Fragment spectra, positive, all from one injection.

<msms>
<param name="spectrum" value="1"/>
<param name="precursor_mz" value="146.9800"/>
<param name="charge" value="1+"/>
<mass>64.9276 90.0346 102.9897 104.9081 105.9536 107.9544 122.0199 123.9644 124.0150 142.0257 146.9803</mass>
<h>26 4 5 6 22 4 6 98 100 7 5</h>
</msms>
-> Likely inorganic or metal-containing ion. A better scan would help confirm this. Confidence 0.76. Retention 5.1 min.

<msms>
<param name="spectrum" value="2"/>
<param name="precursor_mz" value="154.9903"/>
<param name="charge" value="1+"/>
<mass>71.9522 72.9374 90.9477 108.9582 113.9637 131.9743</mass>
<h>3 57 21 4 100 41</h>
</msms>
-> Likely inorganic or metal-containing ion. Confidence 0.80. Retention 5.2 min.

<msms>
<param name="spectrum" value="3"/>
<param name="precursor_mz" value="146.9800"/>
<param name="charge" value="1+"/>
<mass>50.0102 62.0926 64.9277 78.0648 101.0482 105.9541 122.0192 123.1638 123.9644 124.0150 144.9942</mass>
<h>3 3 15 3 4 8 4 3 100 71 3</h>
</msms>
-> Likely inorganic or metal-containing ion. A better scan would help confirm this. Confidence 0.78. Retention 5.6 min.

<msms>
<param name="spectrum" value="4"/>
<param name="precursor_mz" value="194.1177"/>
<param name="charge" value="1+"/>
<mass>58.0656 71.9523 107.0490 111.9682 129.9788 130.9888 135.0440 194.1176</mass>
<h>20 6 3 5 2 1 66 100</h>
<ann>"C3H8N+" "" "C7H7O+ (loss of C4H9NO)" "" "" "" "C8H7O2+ (loss of C3H9N)" "precursor"</ann>
</msms>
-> Tentatively (4-carboxyphenyl)methyl-trimethylazanium, C[N+](C)(C)Cc1ccc(C(=O)O)cc1 (C11H16NO2, [M]+). Confidence 0.58. Retention 5.1 min.
Chance of each structure for C11H16NO2 [M]+: (4-carboxyphenyl)methyl-trimethylazanium, C[N+](C)(C)Cc1ccc(C(=O)O)cc1: 0.58; (3-carboxyphenyl)methyl-trimethylazanium, C[N+](C)(C)Cc1cccc(C(=O)O)c1: 0.06; none of these: 0.36

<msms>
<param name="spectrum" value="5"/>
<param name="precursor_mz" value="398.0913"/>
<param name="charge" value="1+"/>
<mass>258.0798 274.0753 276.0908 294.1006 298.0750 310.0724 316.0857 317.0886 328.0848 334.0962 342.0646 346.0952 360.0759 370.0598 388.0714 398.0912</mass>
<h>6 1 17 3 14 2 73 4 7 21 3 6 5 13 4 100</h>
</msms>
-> Losses from the precursor: C2H4 to 370.0598. Candidate ion formulas, none certain: C17H20NO8S+ 0.26. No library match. Retention 5.3 min.

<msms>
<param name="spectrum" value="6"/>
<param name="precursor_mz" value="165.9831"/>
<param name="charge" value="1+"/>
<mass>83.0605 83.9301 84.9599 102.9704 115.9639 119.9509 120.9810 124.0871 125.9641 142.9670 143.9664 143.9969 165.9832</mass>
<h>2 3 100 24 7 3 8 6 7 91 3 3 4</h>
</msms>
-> Likely inorganic or metal-containing ion. Confidence 0.80. Retention 5.1 min.

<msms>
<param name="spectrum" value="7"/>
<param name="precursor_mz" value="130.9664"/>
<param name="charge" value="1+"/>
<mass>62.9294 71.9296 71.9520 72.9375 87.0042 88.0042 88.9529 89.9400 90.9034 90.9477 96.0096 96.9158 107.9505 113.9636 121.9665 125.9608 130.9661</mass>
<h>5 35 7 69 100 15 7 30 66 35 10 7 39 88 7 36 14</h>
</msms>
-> Likely inorganic or metal-containing ion. Confidence 0.80. Retention 5.4 min.

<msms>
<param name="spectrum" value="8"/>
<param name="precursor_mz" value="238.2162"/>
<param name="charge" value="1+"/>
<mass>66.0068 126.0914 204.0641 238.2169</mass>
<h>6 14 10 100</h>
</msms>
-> Tentative composition C15H28NO+. Retention 5.5 min.

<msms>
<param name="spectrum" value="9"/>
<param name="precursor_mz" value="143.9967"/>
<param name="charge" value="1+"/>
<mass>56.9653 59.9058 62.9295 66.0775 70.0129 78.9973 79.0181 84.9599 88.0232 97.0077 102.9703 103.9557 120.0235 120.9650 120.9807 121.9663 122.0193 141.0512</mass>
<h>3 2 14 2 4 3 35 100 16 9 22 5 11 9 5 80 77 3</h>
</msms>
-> Likely inorganic or metal-containing ion. A better scan would help confirm this. Confidence 0.78. Retention 5.5 min.

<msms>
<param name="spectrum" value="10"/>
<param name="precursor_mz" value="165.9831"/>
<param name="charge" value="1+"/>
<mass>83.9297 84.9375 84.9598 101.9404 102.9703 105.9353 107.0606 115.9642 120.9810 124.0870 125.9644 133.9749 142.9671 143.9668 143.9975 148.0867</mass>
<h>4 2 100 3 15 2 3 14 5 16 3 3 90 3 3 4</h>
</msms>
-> Likely inorganic or metal-containing ion. Confidence 0.80. Retention 5.7 min.

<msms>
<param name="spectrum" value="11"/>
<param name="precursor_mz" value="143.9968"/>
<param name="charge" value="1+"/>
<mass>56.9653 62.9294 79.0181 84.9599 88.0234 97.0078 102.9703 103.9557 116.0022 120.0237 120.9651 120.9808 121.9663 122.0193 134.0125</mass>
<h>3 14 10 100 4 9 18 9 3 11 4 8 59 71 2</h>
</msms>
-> Likely inorganic or metal-containing ion. A better scan would help confirm this. Confidence 0.78. Retention 5.0 min.

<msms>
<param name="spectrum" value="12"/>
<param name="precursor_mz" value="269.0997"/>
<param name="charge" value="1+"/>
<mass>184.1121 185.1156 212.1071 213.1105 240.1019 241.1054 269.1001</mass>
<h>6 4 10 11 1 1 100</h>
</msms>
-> Tentative composition C16H14NO3+. What was isolated is the M+1 isotope of that ion. Confidence 0.59. Retention 5.4 min.

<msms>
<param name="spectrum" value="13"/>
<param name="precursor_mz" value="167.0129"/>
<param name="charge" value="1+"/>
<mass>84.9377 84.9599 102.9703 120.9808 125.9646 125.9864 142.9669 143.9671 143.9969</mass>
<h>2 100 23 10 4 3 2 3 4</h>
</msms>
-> Likely inorganic or metal-containing ion. Confidence 0.80. Retention 5.3 min.

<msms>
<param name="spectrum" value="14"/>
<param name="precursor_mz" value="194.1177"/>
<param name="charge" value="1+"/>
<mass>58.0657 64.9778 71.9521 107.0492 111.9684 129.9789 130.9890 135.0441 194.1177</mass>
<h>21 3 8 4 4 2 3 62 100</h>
<ann>"C3H8N+" "" "" "C7H7O+ (loss of C4H9NO)" "" "" "" "C8H7O2+ (loss of C3H9N)" "precursor"</ann>
</msms>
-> C11H16NO2+; most likely C11H16NO2 as [M]+. No structure assigned. A better scan would help confirm this. Confidence 0.76. Retention 5.6 min.
Chance of each structure for C11H16NO2 [M]+: (4-carboxyphenyl)methyl-trimethylazanium, C[N+](C)(C)Cc1ccc(C(=O)O)cc1: 0.43; (3-carboxyphenyl)methyl-trimethylazanium, C[N+](C)(C)Cc1cccc(C(=O)O)c1: 0.03; none of these: 0.54

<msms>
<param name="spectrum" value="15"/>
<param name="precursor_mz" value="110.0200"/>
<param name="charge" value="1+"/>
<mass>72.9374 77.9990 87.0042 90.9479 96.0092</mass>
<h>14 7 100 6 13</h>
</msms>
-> Likely magnesium adduct ion: MgC2H4N3O+. Confidence 0.92. Retention 5.5 min.

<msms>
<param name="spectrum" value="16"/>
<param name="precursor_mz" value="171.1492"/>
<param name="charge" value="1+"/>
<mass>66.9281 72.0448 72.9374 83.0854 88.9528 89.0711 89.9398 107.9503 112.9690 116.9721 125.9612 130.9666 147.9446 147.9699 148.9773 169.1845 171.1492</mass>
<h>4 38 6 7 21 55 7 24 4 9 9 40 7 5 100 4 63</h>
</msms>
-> Tentative composition C9H19N2O+. Some main peaks are unassigned, so the spectrum may be mixed. Retention 5.4 min.

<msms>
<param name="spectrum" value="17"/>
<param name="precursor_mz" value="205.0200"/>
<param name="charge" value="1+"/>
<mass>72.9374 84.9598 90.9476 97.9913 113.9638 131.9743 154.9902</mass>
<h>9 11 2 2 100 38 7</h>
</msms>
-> Likely inorganic or metal-containing ion. Confidence 0.80. Retention 5.7 min.

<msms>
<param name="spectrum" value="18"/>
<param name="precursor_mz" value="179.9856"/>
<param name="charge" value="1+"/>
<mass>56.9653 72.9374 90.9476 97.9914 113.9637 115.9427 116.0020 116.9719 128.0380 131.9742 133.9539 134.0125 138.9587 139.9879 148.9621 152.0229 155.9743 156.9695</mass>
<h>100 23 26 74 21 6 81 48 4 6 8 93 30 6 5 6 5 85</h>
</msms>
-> Likely inorganic or metal-containing ion. Confidence 0.80. Retention 5.3 min.

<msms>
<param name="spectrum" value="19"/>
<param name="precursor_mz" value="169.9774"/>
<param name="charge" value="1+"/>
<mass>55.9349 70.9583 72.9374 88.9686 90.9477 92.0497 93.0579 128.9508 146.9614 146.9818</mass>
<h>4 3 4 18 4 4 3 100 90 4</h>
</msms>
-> Likely inorganic or metal-containing ion. Confidence 0.80. Retention 5.3 min.

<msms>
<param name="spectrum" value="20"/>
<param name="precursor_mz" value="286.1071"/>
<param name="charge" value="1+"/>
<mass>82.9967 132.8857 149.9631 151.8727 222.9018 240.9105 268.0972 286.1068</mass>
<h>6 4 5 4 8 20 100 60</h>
<ann>"" "" "" "" "" "" "C16H14NO3+ (loss of H2O)" "precursor"</ann>
</msms>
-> C16H16NO4+; most likely C16H15NO4 as [M+H]+. No structure assigned. A better scan would help confirm this. Confidence 0.72. Retention 4.9 min.
Chance of each structure for C16H15NO4 [M+H]+: Coumarin 343, O=C(O)c1cc2cc3c4c(c2oc1=O)CCCN4CCC3: 0.35; none of these: 0.65

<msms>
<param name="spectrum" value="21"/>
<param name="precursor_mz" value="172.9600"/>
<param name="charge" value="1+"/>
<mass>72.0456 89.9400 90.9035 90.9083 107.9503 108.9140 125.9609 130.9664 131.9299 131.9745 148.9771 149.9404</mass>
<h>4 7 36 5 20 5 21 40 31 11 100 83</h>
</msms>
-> Likely inorganic or metal-containing ion. Confidence 0.80. Retention 5.5 min.

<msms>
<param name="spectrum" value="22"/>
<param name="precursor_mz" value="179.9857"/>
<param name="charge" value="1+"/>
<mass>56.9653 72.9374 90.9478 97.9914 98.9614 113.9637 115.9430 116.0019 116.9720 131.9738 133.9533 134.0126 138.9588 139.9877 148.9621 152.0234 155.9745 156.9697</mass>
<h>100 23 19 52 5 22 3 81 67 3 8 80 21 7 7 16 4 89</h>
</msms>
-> Likely inorganic or metal-containing ion. Confidence 0.80. Retention 5.8 min.

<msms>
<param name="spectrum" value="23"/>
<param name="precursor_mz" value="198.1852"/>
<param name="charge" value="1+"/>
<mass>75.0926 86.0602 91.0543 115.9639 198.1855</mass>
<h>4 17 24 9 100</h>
<ann>"" "C4H8NO+" "C7H7+" "" "precursor"</ann>
</msms>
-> C12H24NO+; most likely C12H23NO as [M+H]+. No structure assigned. Confidence 0.84. Retention 5.5 min.
Chance of each structure for C12H23NO [M+H]+: 4-(2,2,3-trimethylcyclopentyl)butanamide, CC1CCC(CCCC(N)=O)C1(C)C: 0.12; N-Octyl-2-pyrrolidone, CCCCCCCCN1CCCC1=O: 0.05; none of these: 0.83

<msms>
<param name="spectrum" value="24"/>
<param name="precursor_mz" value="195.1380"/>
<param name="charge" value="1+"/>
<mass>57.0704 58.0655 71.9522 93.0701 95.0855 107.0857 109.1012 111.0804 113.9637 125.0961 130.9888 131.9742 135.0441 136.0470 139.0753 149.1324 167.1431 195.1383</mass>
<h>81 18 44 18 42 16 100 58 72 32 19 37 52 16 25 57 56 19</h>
<ann>"C4H9+" "" "" "C7H9+" "C7H11+" "C8H11+ (loss of C4H8O2)" "C8H13+ (loss of C4H6O2)" "C7H11O+ (loss of C5H8O)" "" "C8H13O+ (loss of C4H6O)" "" "" "" "" "C8H11O2+ (loss of C4H8)" "C11H17+ (loss of CH2O2)" "C11H19O+ (loss of CO)" "precursor"</ann>
</msms>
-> C12H19O2+; most likely C12H18O2 as [M+H]+. No structure assigned. Confidence 0.73. Retention 4.8 min.

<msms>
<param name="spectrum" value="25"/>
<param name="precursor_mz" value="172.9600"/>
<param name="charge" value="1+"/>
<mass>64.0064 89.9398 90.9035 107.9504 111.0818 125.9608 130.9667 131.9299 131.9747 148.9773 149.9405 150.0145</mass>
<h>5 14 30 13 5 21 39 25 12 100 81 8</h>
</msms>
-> Likely inorganic or metal-containing ion. Confidence 0.80. Retention 4.9 min.

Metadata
Sample origin: Mus musculus
Mass spectrometer: Q Exactive
Preparation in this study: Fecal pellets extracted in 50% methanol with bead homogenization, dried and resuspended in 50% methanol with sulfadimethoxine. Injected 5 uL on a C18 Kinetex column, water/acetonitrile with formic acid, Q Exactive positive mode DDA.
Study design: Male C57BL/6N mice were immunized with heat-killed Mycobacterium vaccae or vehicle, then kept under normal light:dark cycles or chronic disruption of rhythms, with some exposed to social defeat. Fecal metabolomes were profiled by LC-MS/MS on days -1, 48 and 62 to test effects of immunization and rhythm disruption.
Run type: standard
Strain: C57BL/6N
Material: six standard mix (sulfamethazine, sulfamethizole, sulfachloropyridazine, amitriptyline, coumarin 314)
Method: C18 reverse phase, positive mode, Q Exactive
Data set: ONR Primary - Stool
